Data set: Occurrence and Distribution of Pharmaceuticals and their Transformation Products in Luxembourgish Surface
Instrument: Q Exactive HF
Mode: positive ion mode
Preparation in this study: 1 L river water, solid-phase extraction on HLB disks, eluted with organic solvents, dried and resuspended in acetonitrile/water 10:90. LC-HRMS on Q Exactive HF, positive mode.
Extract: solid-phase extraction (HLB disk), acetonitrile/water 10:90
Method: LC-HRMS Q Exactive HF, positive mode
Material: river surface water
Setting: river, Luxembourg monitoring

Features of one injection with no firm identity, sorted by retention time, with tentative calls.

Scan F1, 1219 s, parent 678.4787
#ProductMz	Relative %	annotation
57.0702	15.0	C4H9+
59.0494	3.0
71.0857	37.1	C5H11+
85.1014	19.3	C6H13+
87.0442	19.2	C4H7O2+
89.0599	100.0	C4H9O2+
121.0651	10.4	C8H9O+
131.0704	3.6
133.0862	50.1	C6H13O3+
147.0809	8.7	C10H11O+
149.0964	4.3	C10H13O+
165.0913	8.5	C10H13O2+
177.1127	5.6	C8H17O4+
207.1159	4.1
247.2059	24.4	C17H27O+
291.2322	21.9	C19H31O2+
Interpretation: [M+NH4]+ of C35H64O11; a weak lead is CC(C)CCCCCCc1ccc(OCCOCCOCCOCCOCCOCCOCCOCCOCCOCCO)cc1 or something close to it. Confidence 0.52.
Possible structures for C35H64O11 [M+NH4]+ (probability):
CCCCCCCCCc1ccc(OCCOCCOCCOCCOCCOCCOCCOCCOCCOCCO)cc1: 0.29
CCCCCCC(C)(C)c1ccc(OCCOCCOCCOCCOCCOCCOCCOCCOCCOCCO)cc1: 0.14
CC(C)C(C)CC(C)(C)c1ccc(OCCOCCOCCOCCOCCOCCOCCOCCOCCOCCO)cc1: 0.06
CC(C)CCCCCCc1ccc(OCCOCCOCCOCCOCCOCCOCCOCCOCCOCCO)cc1: 0.03
something else: 0.48

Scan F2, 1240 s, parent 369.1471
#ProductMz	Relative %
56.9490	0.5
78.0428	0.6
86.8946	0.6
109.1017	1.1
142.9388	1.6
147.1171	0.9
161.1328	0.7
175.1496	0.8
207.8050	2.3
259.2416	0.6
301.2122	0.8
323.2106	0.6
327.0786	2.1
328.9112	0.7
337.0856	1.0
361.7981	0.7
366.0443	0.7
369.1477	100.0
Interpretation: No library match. Formula: undetermined. Low-mass fragments fit 161.1328 C12H17+, 147.1171 C11H15+, 109.1017 C8H13+.

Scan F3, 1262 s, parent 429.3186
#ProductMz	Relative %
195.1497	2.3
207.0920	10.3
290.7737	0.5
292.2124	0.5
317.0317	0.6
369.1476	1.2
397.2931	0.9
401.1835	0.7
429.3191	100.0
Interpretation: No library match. Formula: undetermined.

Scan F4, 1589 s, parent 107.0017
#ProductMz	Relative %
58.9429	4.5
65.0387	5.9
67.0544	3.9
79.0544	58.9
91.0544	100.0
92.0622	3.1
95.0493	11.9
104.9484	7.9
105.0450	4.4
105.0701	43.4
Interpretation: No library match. Formula: undetermined.
